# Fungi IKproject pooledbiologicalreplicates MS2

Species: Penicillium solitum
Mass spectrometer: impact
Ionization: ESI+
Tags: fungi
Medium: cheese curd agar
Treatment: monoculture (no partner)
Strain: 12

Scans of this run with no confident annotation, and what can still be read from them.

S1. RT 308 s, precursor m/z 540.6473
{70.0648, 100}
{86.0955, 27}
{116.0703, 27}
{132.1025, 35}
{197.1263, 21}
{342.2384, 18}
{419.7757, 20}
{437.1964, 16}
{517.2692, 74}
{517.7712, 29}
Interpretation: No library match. Formula: undetermined. Small ions: 116.0703 C5H10NO2+, 70.0648 C4H8N+. Often a marker: 70.0648 (proline immonium); isomers are possible.

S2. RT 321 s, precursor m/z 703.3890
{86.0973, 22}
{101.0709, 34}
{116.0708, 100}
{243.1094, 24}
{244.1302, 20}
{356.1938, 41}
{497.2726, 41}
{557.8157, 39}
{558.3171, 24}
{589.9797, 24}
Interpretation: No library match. Formula: undetermined. Small ions: 116.0708 C5H10NO2+, 101.0709 C4H9N2O+, 86.0973 C5H12N+. Often a marker: 86.0973 (leucine or isoleucine immonium); isomers are possible.

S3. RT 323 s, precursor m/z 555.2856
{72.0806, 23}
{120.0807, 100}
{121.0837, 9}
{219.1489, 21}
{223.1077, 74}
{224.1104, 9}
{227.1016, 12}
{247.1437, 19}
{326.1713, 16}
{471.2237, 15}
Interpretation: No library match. Formula: undetermined. Small ions: 120.0807 C8H10N+, 72.0806 C4H10N+. Often a marker: 120.0807 (phenylalanine immonium); isomers are possible.

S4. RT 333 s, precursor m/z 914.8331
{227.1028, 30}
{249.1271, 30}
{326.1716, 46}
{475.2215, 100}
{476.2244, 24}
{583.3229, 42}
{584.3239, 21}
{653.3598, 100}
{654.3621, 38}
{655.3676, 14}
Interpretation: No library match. Formula: undetermined.

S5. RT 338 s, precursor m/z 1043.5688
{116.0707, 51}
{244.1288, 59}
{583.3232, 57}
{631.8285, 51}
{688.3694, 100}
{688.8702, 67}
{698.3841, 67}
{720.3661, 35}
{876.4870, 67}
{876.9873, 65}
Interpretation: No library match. Formula: undetermined. Small ions: 116.0707 C5H10NO2+.

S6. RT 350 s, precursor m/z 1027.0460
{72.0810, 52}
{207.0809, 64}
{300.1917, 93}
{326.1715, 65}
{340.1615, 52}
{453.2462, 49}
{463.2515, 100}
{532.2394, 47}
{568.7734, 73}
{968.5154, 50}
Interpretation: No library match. Formula: undetermined. Small ions: 72.0810 C4H10N+.

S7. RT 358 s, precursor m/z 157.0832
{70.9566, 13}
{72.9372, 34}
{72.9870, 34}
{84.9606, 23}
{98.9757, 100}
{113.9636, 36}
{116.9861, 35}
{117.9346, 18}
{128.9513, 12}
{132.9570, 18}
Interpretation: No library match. Formula: undetermined.

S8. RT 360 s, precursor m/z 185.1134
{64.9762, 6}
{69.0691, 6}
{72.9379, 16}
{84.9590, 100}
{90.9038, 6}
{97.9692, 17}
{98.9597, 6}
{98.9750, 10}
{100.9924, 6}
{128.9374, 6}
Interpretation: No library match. Formula: undetermined.

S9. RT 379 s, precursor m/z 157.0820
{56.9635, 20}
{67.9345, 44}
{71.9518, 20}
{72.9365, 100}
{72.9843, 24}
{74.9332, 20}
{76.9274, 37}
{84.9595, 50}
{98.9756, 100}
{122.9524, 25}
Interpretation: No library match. Formula: undetermined.

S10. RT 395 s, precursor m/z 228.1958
{67.0541, 87} [C5H7+ (C8H19NO2 lost)]
{68.0574, 10}
{69.0695, 20} [C5H9+ (C8H17NO2 lost)]
{79.0538, 22} [C6H7+ (C7H19NO2 lost)]
{81.0697, 77} [C6H9+ (C7H17NO2 lost)]
{83.0850, 16} [C6H11+ (C7H15NO2 lost)]
{93.0700, 23} [C7H9+ (C6H17NO2 lost)]
{95.0855, 100} [C7H11+ (C6H15NO2 lost)]
{107.0857, 10} [C8H11+ (C5H15NO2 lost)]
{109.1008, 28} [C8H13+ (C5H13NO2 lost)]
Interpretation: C13H26NO2+; most likely C13H22O2 as [M+NH4]+. No structure assigned. Estimated probability 0.84.

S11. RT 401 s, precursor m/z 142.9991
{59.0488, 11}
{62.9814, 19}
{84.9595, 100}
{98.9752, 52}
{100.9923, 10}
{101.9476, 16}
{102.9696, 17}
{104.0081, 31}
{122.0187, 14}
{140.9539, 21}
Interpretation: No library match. Formula: undetermined.

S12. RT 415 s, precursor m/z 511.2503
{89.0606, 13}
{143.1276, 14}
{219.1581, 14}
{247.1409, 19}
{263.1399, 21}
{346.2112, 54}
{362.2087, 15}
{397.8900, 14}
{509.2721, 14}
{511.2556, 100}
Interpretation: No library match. Formula: undetermined. Small ions: 89.0606 C4H9O2+. Often a marker: 89.0606 (polyethylene glycol unit); isomers are possible.

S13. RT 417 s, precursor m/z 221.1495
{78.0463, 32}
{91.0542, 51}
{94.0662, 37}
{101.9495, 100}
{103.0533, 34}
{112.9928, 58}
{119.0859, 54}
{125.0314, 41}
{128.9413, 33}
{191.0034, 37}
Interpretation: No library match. Formula: undetermined.

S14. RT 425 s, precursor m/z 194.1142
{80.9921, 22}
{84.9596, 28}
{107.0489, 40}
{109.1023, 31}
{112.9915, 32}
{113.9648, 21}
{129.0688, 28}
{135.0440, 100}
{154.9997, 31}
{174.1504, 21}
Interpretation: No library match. Formula: undetermined.

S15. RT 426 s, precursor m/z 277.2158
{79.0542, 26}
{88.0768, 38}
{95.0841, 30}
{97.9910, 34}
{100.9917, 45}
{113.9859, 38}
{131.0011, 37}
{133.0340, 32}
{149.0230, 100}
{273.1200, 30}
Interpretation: Tentative composition C18H29O2+. This spectrum alone may not be enough to confirm it. Some main peaks are unassigned, so the spectrum may be mixed.

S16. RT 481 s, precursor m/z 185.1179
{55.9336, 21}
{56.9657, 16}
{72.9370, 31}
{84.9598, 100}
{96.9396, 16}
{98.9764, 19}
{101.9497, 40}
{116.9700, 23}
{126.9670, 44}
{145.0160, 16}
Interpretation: Tentative composition C10H17O3+. This spectrum alone may not be enough to confirm it. Some main peaks are unassigned, so the spectrum may be mixed.

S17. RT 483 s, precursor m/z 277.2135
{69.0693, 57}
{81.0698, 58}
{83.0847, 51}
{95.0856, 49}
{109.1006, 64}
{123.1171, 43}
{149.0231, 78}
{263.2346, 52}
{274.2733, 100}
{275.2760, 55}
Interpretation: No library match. Formula: undetermined. Small ions: 123.1171 C9H15+, 95.0856 C7H11+, 83.0847 C6H11+, 81.0698 C6H9+, 69.0693 C5H9+.

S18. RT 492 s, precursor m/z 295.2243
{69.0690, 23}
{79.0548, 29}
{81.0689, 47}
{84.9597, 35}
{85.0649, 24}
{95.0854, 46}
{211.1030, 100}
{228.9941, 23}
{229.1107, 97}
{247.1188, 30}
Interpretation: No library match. Formula: undetermined. Small ions: 79.0548 C6H7+, 69.0690 C5H9+.

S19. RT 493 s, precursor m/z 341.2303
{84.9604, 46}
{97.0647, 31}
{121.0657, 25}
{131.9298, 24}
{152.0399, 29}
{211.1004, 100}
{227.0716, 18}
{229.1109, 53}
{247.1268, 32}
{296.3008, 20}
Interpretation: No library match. Formula: undetermined.

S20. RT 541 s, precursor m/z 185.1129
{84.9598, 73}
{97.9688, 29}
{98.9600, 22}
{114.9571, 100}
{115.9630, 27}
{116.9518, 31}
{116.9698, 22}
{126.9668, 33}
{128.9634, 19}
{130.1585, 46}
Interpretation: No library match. Formula: undetermined.

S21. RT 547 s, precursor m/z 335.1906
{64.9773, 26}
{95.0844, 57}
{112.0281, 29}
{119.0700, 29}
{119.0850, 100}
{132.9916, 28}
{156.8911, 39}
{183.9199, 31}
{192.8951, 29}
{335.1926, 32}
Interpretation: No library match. Formula: undetermined. Small ions: 119.0700 C5H11O3+.

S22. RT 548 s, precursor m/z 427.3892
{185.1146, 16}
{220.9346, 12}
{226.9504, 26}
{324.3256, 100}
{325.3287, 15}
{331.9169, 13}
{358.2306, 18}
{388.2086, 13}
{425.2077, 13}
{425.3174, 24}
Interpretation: Tentative composition C25H51N2O3+. This spectrum alone may not be enough to confirm it. Some main peaks are unassigned, so the spectrum may be mixed.

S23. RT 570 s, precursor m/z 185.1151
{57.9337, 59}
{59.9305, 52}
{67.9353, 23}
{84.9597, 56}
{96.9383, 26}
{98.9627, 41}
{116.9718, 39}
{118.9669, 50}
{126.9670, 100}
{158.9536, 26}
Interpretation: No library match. Formula: undetermined.

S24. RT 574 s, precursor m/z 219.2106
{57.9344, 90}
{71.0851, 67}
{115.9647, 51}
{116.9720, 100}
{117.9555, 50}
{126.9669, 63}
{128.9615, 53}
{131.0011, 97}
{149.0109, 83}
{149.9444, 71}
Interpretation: Tentative composition C16H27+. This spectrum alone may not be enough to confirm it. Some main peaks are unassigned, so the spectrum may be mixed.

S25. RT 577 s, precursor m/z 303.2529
{67.0539, 22} [C5H7+]
{69.0698, 33} [C5H9+]
{71.0852, 100} [C5H11+]
{81.0694, 61} [C6H9+]
{83.0860, 23} [C6H11+]
{85.1012, 87} [C6H13+]
{95.0855, 86} [C7H11+]
{109.1012, 34} [C8H13+ (C9H22O4 lost)]
{111.1173, 15} [C8H15+ (C9H20O4 lost)]
{211.2061, 22} [C14H27O+ (C3H8O3 lost)]
Interpretation: C17H35O4+; most likely C17H34O4 as [M+H]+. No structure assigned. Class: Glycerolipids. Estimated probability 0.95.

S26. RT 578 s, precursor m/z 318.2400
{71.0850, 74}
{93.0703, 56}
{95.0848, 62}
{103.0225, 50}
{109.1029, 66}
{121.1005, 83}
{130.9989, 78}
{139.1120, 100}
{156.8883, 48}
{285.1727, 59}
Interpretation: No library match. Formula: undetermined. Small ions: 93.0703 C7H9+, 71.0850 C5H11+.

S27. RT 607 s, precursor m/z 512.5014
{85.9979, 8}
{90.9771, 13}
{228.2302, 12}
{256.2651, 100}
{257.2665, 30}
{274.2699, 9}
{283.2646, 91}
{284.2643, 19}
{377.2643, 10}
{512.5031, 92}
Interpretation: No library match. Ranked ion formulas (unconfirmed): C32H66NO3+ (score 0.29, explains 41%).

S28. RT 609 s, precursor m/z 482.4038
{71.0867, 16} [C5H11+]
{89.0597, 100}
{133.0855, 30}
{135.0001, 10}
{177.1104, 14}
{283.1751, 14} [C12H27O7+ (C13H29N lost)]
{403.7819, 7}
{427.2463, 7}
{479.3360, 14}
{480.3372, 9}
Interpretation: Tentative composition C25H56NO7+. This spectrum alone may not be enough to confirm it. Estimated probability 0.61.
Chance of each structure for C25H52O7 [M+NH4]+: CCCCCCCCCCCCCOCCOCCOCCOCCOCCOCCO: 0.14; CCCCCCCCCCCC(C)OCCOCCOCCOCCOCCOCCO (in silico): 0.03; something else: 0.83

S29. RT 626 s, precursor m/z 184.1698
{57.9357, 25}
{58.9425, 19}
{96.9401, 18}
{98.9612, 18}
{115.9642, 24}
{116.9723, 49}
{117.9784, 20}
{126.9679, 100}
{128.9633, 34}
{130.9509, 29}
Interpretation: Tentative composition C11H22NO+. Some main peaks are unassigned, so the spectrum may be mixed.

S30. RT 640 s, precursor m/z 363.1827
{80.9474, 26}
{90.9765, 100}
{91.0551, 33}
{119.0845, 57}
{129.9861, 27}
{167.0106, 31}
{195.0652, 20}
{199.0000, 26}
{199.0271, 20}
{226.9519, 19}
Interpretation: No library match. Formula: undetermined. Small ions: 91.0551 C7H7+. Often a marker: 91.0551 (benzyl or tropylium); isomers are possible.

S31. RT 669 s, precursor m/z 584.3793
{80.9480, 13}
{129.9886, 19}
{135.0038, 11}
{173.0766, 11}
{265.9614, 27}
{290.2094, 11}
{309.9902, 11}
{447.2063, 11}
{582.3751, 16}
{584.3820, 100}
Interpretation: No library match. Formula: undetermined.

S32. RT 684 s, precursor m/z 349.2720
{71.0853, 100} [C5H11+]
{81.0689, 17} [C6H9+]
{85.1018, 24} [C6H13+]
{91.0545, 26} [C7H7+]
{93.0306, 12}
{133.0583, 18}
{135.0940, 12}
{184.8872, 12}
{291.1659, 15}
{347.1639, 16}
Interpretation: Tentative composition C22H37O3+. A better scan would help confirm this. Estimated probability 0.84.

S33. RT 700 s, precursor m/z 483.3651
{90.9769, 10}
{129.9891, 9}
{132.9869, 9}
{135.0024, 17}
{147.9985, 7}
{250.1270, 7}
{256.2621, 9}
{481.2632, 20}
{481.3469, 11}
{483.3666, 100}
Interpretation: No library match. Formula: undetermined.

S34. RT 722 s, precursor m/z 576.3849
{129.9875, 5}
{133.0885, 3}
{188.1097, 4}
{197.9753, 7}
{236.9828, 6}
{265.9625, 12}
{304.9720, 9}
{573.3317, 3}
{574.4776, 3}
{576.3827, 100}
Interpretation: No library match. Formula: undetermined.
